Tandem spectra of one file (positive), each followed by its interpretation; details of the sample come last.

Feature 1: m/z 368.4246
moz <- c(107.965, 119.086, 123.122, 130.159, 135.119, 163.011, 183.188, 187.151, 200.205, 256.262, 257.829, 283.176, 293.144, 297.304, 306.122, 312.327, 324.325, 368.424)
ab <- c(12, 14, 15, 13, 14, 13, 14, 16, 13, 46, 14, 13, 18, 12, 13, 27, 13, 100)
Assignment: Ion formula probably C25H54N+. Some main peaks are unassigned, so the spectrum may be mixed. tR 11.1 min.

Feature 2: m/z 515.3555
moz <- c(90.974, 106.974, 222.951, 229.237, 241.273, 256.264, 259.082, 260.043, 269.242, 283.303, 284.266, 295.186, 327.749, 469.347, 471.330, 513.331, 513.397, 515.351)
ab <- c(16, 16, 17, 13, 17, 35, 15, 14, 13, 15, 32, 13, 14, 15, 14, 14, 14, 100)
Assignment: Precursor loses CH2O2 to 469.347. Formula: undetermined. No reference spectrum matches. tR 11.6 min.

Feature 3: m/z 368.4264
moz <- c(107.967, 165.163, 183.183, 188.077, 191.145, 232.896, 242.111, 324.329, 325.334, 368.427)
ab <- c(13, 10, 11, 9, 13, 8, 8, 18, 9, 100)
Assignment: Ion formula probably C25H54N+. A better scan would help confirm this. tR 11.7 min.

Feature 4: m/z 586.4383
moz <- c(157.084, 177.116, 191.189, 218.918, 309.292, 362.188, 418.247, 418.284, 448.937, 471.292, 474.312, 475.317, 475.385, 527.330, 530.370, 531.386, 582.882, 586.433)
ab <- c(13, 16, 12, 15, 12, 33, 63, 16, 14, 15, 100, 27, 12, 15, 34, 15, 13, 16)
label <- c(NA, NA, NA, NA, "C19H37N2O+", "C22H24N3O2+", "C26H32N3O2+ (loss of C12H24)", "C27H36N3O+ (loss of C11H20O)", NA, NA, "C30H40N3O2+ (loss of C8H16)", NA, NA, NA, "C34H48N3O2+ (loss of C4H8)", NA, NA, "C38H56N3O2+ (precursor)")
Assignment: Ion formula probably C38H56N3O2+. A better scan would help confirm this. tR 11.7 min.

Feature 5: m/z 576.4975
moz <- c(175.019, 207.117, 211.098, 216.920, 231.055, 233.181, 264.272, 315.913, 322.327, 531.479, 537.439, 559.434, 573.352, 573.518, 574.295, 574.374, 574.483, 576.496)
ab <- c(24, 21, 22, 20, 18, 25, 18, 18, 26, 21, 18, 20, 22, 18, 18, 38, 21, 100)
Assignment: Ion formula probably C34H67NNaO4+. Another ion of the same compound would help confirm this. tR 11.8 min.

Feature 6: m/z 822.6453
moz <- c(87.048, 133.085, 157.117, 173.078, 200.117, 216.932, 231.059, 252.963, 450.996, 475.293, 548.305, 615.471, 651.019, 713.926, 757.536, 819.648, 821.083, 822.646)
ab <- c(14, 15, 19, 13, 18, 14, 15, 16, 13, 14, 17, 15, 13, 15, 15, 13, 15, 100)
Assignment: Ion formula probably C46H89NNaO9+. Another ion of the same compound would help confirm this. tR 11.9 min.

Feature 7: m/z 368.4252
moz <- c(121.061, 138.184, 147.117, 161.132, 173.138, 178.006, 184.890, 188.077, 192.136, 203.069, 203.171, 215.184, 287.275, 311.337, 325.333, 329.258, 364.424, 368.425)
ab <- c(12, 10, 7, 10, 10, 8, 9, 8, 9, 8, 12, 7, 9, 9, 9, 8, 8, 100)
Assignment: Ion formula probably C25H54N+. tR 12.2 min.

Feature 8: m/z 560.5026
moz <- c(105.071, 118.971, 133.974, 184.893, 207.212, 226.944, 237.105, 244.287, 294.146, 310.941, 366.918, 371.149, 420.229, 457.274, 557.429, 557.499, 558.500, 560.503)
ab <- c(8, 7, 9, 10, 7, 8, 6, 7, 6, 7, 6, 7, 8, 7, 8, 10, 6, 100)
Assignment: Composition C34H67NNaO3+; not identified further. Another ion of the same compound would help confirm this. tR 12.5 min.

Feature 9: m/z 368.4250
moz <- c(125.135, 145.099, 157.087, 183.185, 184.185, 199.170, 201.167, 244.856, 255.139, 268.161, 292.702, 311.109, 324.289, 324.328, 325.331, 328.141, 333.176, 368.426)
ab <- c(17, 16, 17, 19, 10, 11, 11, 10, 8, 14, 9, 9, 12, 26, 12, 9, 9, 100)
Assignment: Ion formula probably C25H54N+. A better scan would help confirm this. Some main peaks are unassigned, so the spectrum may be mixed. tR 12.7 min.

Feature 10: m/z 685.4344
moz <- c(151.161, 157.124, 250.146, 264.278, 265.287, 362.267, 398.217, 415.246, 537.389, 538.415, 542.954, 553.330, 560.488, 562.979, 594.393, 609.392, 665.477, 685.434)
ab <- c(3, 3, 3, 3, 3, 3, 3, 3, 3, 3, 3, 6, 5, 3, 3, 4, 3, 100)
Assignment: Ion formula probably C42H63NaO4P+. Another ion of the same compound would help confirm this. tR 12.9 min.

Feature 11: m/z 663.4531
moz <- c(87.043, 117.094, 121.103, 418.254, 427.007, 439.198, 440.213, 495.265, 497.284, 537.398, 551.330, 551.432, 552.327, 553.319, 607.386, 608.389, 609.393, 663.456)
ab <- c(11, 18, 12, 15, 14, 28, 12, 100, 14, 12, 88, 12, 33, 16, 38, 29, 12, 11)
label <- c(NA, NA, NA, NA, NA, NA, NA, "C30H40O4P+ (loss of C12H24)", "C30H42O4P+ (loss of C12H22)", NA, "C34H48O4P+ (loss of C8H16)", NA, NA, NA, "C38H56O4P+ (loss of C4H8)", NA, NA, "C42H64O4P+ (precursor)")
Assignment: [M+H]+ of C42H63O4P; a weak lead is Tris(2,4-di-tert-butylphenyl)phosphate, CC(C)(C)c1ccc(OP(=O)(Oc2ccc(C(C)(C)C)cc2C(C)(C)C)Oc2ccc(C(C)(C)C)cc2C(C)(C)C)c(C(C)(C)C)c1 or something close to it. tR 12.9 min.
Ranked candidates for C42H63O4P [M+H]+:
Tris(2,4-di-tert-butylphenyl)phosphate, CC(C)(C)c1ccc(OP(=O)(Oc2ccc(C(C)(C)C)cc2C(C)(C)C)Oc2ccc(C(C)(C)C)cc2C(C)(C)C)c(C(C)(C)C)c1, p=0.43
tris(2,6-ditert-butylphenyl) phosphate, CC(C)(C)c1cccc(C(C)(C)C)c1OP(=O)(Oc1c(C(C)(C)C)cccc1C(C)(C)C)Oc1c(C(C)(C)C)cccc1C(C)(C)C, p=0.07
tris(2,5-ditert-butylphenyl) phosphate, CC(C)(C)c1ccc(C(C)(C)C)c(OP(=O)(Oc2cc(C(C)(C)C)ccc2C(C)(C)C)Oc2cc(C(C)(C)C)ccc2C(C)(C)C)c1, p=0.04
tris(2,3-ditert-butylphenyl) phosphate, CC(C)(C)c1cccc(OP(=O)(Oc2cccc(C(C)(C)C)c2C(C)(C)C)Oc2cccc(C(C)(C)C)c2C(C)(C)C)c1C(C)(C)C, p=0.04
something else, p=0.42

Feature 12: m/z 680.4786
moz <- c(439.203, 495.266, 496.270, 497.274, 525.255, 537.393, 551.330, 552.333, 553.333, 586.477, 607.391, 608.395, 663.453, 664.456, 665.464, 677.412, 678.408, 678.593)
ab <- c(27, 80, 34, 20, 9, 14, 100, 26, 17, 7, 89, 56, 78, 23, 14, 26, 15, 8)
label <- c("C26H32O4P+", "C30H40O4P+ (loss of C12H27N)", NA, NA, NA, NA, "C34H48O4P+ (loss of C8H19N)", NA, NA, NA, "C38H56O4P+ (loss of C4H11N)", NA, "C42H64O4P+ (loss of NH3)", NA, NA, NA, NA, NA)
Assignment: [M+NH4]+ of C42H63O4P, probably Tris(2,4-di-tert-butylphenyl)phosphate, CC(C)(C)c1ccc(OP(=O)(Oc2ccc(C(C)(C)C)cc2C(C)(C)C)Oc2ccc(C(C)(C)C)cc2C(C)(C)C)c(C(C)(C)C)c1. tR 12.9 min.
Ranked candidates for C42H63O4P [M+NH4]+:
Tris(2,4-di-tert-butylphenyl)phosphate, CC(C)(C)c1ccc(OP(=O)(Oc2ccc(C(C)(C)C)cc2C(C)(C)C)Oc2ccc(C(C)(C)C)cc2C(C)(C)C)c(C(C)(C)C)c1, p=0.72
something else, p=0.28

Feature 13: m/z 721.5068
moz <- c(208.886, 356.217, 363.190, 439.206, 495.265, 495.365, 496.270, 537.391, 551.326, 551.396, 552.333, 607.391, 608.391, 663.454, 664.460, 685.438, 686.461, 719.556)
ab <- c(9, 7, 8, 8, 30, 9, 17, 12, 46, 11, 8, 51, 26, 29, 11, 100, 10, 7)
label <- c(NA, NA, NA, "C26H32O4P+", "C30H40O4P+", "C36H47O+", NA, NA, "C34H48O4P+ (loss of C10H22N2)", "C31H56N2O4P+ (loss of C13H14)", NA, "C38H56O4P+ (loss of C6H14N2)", "C37H55NO4P+ (loss of C7H15N)", "C42H64O4P+ (loss of C2H6N2)", NA, NA, NA, NA)
Assignment: Ion formula probably C44H70N2O4P+. Another ion of the same compound would help confirm this. tR 12.9 min.

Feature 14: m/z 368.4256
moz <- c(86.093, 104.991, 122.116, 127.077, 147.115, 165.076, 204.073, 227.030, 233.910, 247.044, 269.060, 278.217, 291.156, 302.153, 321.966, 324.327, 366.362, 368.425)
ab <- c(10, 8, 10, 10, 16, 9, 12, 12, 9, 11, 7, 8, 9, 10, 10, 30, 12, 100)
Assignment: Ion formula probably C25H54N+. A better scan would help confirm this. Some main peaks are unassigned, so the spectrum may be mixed. tR 13.2 min.

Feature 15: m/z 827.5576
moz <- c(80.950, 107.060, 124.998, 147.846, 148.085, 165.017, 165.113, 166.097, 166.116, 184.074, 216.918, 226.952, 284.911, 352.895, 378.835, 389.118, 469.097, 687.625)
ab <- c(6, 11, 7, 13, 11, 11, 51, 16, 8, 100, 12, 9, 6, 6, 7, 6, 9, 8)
label <- c(NA, "C6H7N2+", "C4HN2O3+", NA, NA, "C8H5O4+", "C7H17O4+", NA, NA, "C5H15NO4P+", NA, NA, NA, NA, NA, NA, NA, NA)
Assignment: Tentatively the lipid PC 36:6;O2 (C44H76NO10P, [M+NH4]+). tR 13.2 min.

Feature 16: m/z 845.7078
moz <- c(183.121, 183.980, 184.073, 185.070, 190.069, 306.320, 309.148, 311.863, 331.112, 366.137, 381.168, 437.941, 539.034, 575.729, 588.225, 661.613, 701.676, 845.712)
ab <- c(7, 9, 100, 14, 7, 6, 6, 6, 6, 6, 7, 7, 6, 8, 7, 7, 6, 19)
label <- c(NA, NA, "C5H15NO4P+", NA, NA, NA, NA, NA, NA, NA, NA, NA, NA, NA, NA, NA, NA, "C48H98N2O7P+ (precursor)")
Assignment: Tentatively the lipid PC O-40:2 (C48H94NO7P, [M+NH4]+). tR 13.4 min.

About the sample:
Mass spectrometer: maXis
Run type: blank
Dataset: CF Strains ASM Media
Accession: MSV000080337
